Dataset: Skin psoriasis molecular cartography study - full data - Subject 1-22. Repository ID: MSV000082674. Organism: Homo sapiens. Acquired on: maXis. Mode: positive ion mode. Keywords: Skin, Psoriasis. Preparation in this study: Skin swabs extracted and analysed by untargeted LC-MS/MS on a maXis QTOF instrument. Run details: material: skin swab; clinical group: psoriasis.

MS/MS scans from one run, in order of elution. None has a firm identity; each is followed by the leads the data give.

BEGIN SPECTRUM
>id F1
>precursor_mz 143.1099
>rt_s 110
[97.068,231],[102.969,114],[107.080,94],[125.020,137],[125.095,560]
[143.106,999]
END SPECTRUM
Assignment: Losses from the precursor: C2H6O to 97.068.

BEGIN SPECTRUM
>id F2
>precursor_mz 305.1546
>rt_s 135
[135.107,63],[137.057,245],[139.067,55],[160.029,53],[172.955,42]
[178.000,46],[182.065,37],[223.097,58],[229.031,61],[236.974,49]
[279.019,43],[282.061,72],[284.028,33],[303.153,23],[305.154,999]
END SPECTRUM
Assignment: Best ion formula, uncertain: C12H26NaO7+. This ion alone may not settle the call.

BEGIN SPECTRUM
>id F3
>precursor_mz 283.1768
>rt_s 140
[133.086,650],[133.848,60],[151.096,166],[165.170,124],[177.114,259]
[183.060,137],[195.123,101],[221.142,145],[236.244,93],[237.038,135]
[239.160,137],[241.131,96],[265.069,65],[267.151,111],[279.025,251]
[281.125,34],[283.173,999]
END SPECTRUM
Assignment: Composition C12H27O7+; not identified further. This scan alone may not settle the call.

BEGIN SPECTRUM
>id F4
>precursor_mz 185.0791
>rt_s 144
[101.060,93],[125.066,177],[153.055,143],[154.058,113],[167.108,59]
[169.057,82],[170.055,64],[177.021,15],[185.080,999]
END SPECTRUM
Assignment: Best ion formula, uncertain: C9H13O4+. This scan alone may not settle the call.

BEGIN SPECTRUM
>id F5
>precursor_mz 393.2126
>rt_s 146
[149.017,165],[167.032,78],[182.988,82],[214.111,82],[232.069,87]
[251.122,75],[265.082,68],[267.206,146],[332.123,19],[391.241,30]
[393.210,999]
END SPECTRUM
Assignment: Best ion formula, uncertain: C16H34NaO9+. This ion alone may not settle the call.

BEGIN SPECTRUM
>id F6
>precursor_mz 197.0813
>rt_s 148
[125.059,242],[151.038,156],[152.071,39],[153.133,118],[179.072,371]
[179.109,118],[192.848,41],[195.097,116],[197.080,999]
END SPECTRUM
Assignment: C10H13O4+; most likely C10H12O4 as [M+H]+. No structure assigned.

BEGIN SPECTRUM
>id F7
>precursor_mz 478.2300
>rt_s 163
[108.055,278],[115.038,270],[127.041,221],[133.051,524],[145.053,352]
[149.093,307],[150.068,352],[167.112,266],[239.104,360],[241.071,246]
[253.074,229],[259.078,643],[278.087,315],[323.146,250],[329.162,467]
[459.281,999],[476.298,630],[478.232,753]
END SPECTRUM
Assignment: Composition C21H36NO11+; not identified further. This scan alone may not settle the call.

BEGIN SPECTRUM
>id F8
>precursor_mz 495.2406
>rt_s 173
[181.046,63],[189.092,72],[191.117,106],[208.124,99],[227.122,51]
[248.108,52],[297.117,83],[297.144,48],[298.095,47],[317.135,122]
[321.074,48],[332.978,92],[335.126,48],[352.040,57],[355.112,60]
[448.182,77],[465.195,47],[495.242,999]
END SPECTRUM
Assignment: Best ion formula, uncertain: C25H36NO9+. What was isolated is the M+1 isotope of that ion.

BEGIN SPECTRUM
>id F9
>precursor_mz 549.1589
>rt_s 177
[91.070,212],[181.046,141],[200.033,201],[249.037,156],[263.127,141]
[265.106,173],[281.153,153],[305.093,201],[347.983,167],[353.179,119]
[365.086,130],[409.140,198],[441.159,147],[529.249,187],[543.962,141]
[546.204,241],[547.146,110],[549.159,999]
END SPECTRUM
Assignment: Best ion formula, uncertain: C24H30NaO13+. This ion alone may not settle the call.

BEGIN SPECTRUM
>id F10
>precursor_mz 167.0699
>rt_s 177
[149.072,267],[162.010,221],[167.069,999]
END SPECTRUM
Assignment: Best ion formula, uncertain: C9H11O3+. This ion alone may not settle the call.

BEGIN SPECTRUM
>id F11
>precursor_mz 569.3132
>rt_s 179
[153.056,16] "C8H9O3+",[189.096,21],[201.092,17] "C13H13O2+",[205.041,20],[225.104,17]
[229.111,18],[249.111,171],[250.123,26],[267.122,34] "C14H19O5+",[284.100,15]
[318.262,22],[353.200,16],[368.109,16],[386.045,26],[405.183,18]
[472.994,16],[566.300,15],[569.314,999] "precursor"
END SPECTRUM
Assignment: Tentatively dodecaethylene glycol, OCCOCCOCCOCCOCCOCCOCCOCCOCCOCCOCCOCCO (C24H50O13, [M+Na]+). This ion alone may not settle the call.

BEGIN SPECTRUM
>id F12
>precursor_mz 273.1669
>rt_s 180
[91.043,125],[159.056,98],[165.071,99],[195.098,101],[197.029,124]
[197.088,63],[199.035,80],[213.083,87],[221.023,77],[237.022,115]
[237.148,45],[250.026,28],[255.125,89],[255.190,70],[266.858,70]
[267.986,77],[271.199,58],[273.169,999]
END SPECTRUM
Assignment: Composition C12H26NaO5+; not identified further. This ion alone may not settle the call.

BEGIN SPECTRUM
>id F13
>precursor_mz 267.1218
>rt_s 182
[117.089,29],[123.075,26],[159.085,50],[161.094,43],[171.050,27]
[171.080,61] "C12H11O+ (loss of C2H8O4)",[173.058,29],[187.073,117],[189.096,70],[199.086,25]
[204.075,46],[207.143,25],[214.245,23],[217.084,25],[231.099,46]
[245.013,30],[249.112,999] "C14H17O4+ (loss of H2O)",[250.115,157]
END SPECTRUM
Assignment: Best ion formula, uncertain: C14H19O5+. This scan alone may not settle the call.

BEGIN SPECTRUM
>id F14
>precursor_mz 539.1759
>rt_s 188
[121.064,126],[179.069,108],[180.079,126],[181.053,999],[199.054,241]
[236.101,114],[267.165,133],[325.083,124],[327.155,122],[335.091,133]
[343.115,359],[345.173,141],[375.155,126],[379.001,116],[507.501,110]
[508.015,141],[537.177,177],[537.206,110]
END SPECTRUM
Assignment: Best ion formula, uncertain: C25H31O13+. This scan alone may not settle the call. Much of the strong signal is not assigned to this ion.

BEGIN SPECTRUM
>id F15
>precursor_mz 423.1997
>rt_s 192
[137.063,59],[147.046,67],[151.103,58],[163.076,101] "C10H11O2+",[167.071,999] "C9H11O3+"
[168.076,140],[179.074,91],[181.084,126],[187.072,85],[188.080,66]
[191.077,59],[222.098,61],[233.113,69],[338.146,64],[355.154,129] "C21H23O5+ (loss of CH8O3)"
[359.201,68],[387.176,156],[405.188,142] "C22H29O7+ (loss of H2O)"
END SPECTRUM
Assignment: C22H31O8+; most likely C22H30O8 as [M+H]+. No structure assigned. This scan alone may not settle the call.
Ranked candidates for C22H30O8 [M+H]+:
  5,5'-Dimethoxysecoisolariciresinol, COc1cc(CC(CO)C(CO)Cc2cc(OC)c(O)c(OC)c2)cc(OC)c1O: 28%
  something else: 72%

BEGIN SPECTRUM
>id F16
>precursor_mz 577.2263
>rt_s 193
[209.076,45],[217.087,51] "C13H13O3+",[233.114,60] "C12H18NaO3+",[243.165,71],[249.075,72] "C13H13O5+"
[253.139,57] "C12H22NaO4+",[305.029,65] "C14H9O8+",[321.126,64],[328.116,45] "C15H20O8+•",[339.143,61]
[347.077,76] "C17H15O8+",[363.142,55],[401.153,75],[417.165,56],[483.998,56]
[530.115,45],[575.174,87],[577.222,999] "precursor"
END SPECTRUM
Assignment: Best ion formula, uncertain: C27H38NaO12+. This ion alone may not settle the call.

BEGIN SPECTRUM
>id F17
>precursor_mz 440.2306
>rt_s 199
[87.044,226] "C4H7O2+",[161.060,366] "C10H9O2+",[163.076,339] "C10H11O2+",[167.069,999] "C9H11O3+",[169.022,172]
[181.089,235] "C13H11N+•",[203.084,175] "C16H11+",[233.120,211] "C17H15N+•",[237.113,244] "C13H17O4+",[238.127,342] "C9H20NO6+"
[249.074,170] "C13H13O5+ (loss of C9H21NO3)",[251.126,202] "C14H19O4+ (loss of C8H15NO4)",[293.167,253],[313.105,181],[317.036,199]
[387.183,274],[405.186,479],[438.182,244]
END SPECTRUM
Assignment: Best ion formula, uncertain: C22H34NO8+. This scan alone may not settle the call.

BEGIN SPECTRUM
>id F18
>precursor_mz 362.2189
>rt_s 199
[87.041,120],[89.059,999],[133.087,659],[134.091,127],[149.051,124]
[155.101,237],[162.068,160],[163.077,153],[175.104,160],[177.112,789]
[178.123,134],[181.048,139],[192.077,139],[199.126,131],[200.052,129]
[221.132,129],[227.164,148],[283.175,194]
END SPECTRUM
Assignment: Low-mass fragments fit 89.059 C4H9O2+. Commonly read as 89.059 (polyethylene glycol unit), though other structures fit. Tentative formulas, best first: C17H32NO7+, score 0.10.

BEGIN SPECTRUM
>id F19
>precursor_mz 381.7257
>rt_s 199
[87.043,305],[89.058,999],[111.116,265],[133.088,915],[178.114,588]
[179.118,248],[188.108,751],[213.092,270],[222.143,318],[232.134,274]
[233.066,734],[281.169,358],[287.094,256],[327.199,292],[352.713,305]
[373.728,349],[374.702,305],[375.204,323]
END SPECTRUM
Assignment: Low-mass fragments fit 111.116 C8H15+, 87.043 C4H7O2+.

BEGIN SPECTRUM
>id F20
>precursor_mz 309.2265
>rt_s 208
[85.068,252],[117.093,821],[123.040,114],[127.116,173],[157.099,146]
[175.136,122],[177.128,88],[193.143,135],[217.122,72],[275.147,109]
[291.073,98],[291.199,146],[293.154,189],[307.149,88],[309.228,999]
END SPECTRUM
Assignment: Composition C15H33O6+; not identified further. This scan alone may not settle the call. Much of the strong signal is not assigned to this ion.

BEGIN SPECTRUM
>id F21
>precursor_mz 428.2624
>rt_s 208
[87.044,110] "C4H7O2+",[89.059,626] "C4H9O2+",[117.092,156] "C6H13O2+",[119.035,92] "C4H7O4+",[133.086,999] "C6H13O3+"
[134.087,195],[177.112,746] "C8H17O4+",[177.137,123],[181.100,99] "C14H13+",[189.148,110] "C10H21O3+"
[220.128,104],[221.136,248],[265.167,158] "C15H23NO3+•",[266.219,107],[283.173,97] "C12H27O7+ (loss of C10H11N)"
[327.205,94],[333.187,90],[393.285,110]
END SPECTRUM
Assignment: Best ion formula, uncertain: C22H38NO7+. This scan alone may not settle the call.

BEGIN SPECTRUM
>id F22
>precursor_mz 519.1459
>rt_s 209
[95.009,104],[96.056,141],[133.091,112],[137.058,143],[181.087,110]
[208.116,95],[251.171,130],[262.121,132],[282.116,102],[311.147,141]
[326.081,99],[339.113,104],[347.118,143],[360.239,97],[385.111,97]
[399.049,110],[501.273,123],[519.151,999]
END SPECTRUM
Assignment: Best ion formula, uncertain: C23H28NaO12+. This ion alone may not settle the call.

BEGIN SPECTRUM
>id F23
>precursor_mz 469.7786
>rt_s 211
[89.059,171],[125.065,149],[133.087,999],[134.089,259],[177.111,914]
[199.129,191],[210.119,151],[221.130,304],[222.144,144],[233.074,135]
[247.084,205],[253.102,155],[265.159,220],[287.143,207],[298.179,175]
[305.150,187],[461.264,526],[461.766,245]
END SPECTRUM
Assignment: Low-mass fragments fit 133.087 C6H13O3+, 89.059 C4H9O2+. Commonly read as 133.087 (polyethylene glycol unit), 89.059 (polyethylene glycol unit), though other structures fit.

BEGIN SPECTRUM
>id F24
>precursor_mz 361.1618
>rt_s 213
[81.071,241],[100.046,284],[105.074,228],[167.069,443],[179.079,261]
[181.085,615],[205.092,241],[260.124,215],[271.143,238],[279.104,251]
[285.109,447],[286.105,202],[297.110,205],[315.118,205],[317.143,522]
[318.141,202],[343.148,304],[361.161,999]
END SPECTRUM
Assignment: Best ion formula, uncertain: C18H26NaO6+.

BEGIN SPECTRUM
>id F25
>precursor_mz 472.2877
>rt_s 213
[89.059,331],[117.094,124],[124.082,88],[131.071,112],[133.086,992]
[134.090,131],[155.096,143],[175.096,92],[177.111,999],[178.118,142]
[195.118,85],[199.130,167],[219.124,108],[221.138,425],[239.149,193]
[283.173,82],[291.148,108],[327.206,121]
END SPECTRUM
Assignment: Low-mass fragments fit 89.059 C4H9O2+. Commonly read as 89.059 (polyethylene glycol unit), though other structures fit.
